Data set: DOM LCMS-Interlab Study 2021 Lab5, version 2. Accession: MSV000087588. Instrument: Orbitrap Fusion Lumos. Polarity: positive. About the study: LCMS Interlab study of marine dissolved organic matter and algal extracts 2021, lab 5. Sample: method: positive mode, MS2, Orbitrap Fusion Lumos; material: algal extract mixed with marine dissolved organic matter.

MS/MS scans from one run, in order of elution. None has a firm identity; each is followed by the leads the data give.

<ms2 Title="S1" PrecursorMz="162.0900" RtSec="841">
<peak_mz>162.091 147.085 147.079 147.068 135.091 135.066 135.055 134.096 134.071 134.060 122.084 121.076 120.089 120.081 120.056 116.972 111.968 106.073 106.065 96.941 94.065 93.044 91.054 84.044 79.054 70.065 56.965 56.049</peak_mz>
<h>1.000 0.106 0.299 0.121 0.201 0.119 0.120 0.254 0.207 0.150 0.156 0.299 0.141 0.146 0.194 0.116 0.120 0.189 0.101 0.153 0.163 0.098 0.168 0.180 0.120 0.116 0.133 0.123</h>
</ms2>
C10H12NO+; most likely C10H11NO as [M+H]+. No structure assigned.

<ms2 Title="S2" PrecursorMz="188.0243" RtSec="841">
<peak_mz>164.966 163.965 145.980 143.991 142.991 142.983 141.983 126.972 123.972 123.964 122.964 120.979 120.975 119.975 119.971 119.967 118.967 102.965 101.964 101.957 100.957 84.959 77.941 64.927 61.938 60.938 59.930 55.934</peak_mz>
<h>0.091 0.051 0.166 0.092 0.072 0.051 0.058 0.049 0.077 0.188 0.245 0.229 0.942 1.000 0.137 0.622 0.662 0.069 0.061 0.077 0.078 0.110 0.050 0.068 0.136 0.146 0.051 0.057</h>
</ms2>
Likely inorganic or metal-containing ion. Confidence 0.80.

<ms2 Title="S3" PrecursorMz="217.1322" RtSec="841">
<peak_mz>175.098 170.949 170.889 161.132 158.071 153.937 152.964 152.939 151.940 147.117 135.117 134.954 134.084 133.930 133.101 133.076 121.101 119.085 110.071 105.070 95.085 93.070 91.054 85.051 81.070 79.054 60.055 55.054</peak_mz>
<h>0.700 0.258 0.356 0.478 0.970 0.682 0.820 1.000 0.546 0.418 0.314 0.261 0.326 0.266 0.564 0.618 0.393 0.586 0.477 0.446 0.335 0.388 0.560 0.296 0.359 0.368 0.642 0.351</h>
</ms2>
By mass alone: 161.132 C12H17+, 158.071 C9H8N3+, 147.117 C11H15+, 135.117 C10H15+, 133.101 C10H13+, 133.076 C8H9N2+, 121.101 C9H13+, 119.085 C9H11+, 105.070 C8H9+, 95.085 C7H11+, 93.070 C7H9+, 91.054 C7H7+, 81.070 C6H9+, 79.054 C6H7+, 55.054 C4H7+.

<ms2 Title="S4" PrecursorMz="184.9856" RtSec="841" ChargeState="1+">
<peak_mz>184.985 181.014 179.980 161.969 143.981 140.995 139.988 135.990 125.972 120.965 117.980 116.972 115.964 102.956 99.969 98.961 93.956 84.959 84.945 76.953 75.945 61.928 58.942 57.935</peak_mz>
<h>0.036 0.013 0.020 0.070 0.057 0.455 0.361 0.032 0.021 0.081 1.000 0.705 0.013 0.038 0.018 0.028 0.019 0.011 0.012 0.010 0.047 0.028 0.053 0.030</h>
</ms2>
Likely inorganic or metal-containing ion. Confidence 0.80.

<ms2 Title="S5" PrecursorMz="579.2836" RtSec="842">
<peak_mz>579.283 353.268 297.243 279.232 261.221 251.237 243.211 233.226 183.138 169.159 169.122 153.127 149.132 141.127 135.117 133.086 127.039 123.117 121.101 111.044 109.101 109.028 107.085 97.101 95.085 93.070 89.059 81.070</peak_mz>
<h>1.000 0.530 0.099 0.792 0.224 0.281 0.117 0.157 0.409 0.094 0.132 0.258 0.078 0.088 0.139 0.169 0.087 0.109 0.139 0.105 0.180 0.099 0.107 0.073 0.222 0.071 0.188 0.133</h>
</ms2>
Ranked ion formulas (unconfirmed): C27H47O11S+, score 0.80; C27H49O9P2+, score 0.09. If right, neutral C27H46O11S, [M+H]+. Under C27H47O11S+: assigned ions: 353.268 C21H37O4+, 297.243 C18H33O3+, 279.232 C18H31O2+, 261.221 C18H29O+, 251.237 C17H31O+, 243.211 C18H27+, 233.226 C17H29+, 183.138 C11H19O2+, 169.159 C11H21O+, 169.122 C10H17O2+, 153.127 C10H17O+, 149.132 C11H17+, 141.127 C9H17O+, 135.117 C10H15+, 133.086 C6H13O3+, 127.039 C6H7O3+, 123.117 C9H15+, 121.101 C9H13+, 111.044 C6H7O2+, 109.101 C8H13+, 109.028 C6H5O2+, 107.085 C8H11+, 97.101 C7H13+, 95.085 C7H11+, 93.070 C7H9+, 89.059 C4H9O2+, 81.070 C6H9+.

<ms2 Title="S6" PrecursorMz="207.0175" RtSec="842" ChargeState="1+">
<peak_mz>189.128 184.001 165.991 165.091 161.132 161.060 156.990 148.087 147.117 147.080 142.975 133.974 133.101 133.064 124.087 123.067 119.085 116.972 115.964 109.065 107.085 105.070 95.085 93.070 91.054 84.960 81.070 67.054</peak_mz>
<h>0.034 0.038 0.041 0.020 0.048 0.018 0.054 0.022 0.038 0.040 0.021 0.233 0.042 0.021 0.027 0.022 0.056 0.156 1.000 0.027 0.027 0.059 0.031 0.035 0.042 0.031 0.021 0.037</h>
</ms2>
Likely inorganic or metal-containing ion. Confidence 0.80.

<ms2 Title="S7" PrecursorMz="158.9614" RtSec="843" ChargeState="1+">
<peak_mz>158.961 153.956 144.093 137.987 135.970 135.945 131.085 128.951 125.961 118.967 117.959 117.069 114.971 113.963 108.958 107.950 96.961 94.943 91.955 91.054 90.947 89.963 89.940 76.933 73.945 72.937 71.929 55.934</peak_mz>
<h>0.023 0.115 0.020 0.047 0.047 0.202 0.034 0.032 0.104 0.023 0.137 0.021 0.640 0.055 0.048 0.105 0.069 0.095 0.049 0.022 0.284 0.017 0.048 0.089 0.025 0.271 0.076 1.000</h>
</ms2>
Likely inorganic or metal-containing ion. Confidence 0.80.

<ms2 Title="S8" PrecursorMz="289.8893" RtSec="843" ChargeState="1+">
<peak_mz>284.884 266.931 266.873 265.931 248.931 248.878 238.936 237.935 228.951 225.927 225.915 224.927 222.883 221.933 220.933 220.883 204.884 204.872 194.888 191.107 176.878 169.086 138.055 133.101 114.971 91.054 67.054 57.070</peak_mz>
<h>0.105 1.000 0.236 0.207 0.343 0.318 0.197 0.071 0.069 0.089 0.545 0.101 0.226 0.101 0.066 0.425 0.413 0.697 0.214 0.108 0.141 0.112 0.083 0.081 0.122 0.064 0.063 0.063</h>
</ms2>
Likely inorganic or metal-containing ion. Confidence 0.80.

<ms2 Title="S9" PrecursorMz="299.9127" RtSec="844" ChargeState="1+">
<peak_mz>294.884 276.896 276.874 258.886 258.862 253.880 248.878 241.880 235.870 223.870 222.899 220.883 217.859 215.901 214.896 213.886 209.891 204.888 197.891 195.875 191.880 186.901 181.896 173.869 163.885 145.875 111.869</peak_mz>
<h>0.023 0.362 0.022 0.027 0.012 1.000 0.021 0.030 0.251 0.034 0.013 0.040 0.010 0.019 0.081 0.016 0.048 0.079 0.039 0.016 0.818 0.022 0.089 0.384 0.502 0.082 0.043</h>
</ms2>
Likely inorganic or metal-containing ion. Confidence 0.80.

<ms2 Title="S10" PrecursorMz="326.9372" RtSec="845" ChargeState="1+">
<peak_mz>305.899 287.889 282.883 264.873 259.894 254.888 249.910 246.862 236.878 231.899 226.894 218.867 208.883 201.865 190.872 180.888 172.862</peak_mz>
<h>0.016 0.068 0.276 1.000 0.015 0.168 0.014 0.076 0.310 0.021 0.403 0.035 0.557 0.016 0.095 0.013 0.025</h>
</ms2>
Likely inorganic or metal-containing ion. Confidence 0.80.

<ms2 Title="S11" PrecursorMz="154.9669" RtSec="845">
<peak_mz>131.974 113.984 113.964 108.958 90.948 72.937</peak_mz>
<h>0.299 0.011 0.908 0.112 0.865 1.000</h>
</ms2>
Likely inorganic or metal-containing ion. Confidence 0.80.

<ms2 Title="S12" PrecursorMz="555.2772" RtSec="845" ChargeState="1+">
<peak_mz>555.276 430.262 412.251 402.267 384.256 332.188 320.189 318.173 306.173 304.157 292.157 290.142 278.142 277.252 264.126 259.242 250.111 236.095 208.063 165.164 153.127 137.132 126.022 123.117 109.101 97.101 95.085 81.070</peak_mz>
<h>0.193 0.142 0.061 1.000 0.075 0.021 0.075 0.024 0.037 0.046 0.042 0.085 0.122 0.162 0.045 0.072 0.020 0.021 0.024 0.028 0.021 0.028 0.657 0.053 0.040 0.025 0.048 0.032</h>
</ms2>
C24H47N2O8S2+; most likely C24H46N2O8S2 as [M+H]+. No structure assigned. This scan alone may not settle the call. Confidence 0.71.
Annotated peaks: m/z 95.085 C7H11+; m/z 109.101 C8H13+; m/z 123.117 C9H15+; m/z 126.022 C2H8NO3S+; m/z 259.242 C19H31+; m/z 264.126 C11H22NO4S+; m/z 277.252 C19H33O+; m/z 278.142 C12H24NO4S+; m/z 290.142 C13H24NO4S+; m/z 292.157 C13H26NO4S+; m/z 304.157 C14H26NO4S+; m/z 320.189 C15H30NO4S+; m/z 384.256 C21H38NO3S+ (loss of C3H9NO5S); m/z 402.267 C21H40NO4S+ (loss of C3H7NO4S); m/z 412.251 C22H38NO4S+ (loss of C2H9NO4S); m/z 430.262 C22H40NO5S+ (loss of C2H7NO3S); m/z 555.276 C24H47N2O8S2+ (precursor)

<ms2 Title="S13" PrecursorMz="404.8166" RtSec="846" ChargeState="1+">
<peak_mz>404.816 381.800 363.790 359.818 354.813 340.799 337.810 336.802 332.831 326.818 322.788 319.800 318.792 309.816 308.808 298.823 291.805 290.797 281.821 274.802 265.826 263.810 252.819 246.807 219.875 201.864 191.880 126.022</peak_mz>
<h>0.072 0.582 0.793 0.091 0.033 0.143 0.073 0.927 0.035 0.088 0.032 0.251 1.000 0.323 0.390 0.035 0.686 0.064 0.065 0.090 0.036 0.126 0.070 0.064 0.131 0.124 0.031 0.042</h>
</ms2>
Likely inorganic or metal-containing ion. Confidence 0.80.

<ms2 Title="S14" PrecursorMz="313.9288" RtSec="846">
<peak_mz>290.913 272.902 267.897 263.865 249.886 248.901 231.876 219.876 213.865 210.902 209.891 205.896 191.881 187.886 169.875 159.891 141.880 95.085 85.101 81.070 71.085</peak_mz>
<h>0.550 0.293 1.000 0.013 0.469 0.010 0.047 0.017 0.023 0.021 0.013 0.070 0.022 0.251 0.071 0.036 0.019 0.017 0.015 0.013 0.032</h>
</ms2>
Likely inorganic or metal-containing ion. Confidence 0.80.

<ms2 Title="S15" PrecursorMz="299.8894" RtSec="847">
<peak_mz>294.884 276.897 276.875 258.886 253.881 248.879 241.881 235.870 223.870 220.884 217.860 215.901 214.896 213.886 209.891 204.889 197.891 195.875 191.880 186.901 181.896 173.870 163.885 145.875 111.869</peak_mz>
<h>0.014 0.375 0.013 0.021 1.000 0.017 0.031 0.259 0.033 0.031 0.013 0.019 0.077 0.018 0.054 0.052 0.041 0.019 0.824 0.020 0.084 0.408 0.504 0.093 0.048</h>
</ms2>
Likely inorganic or metal-containing ion. Confidence 0.80.
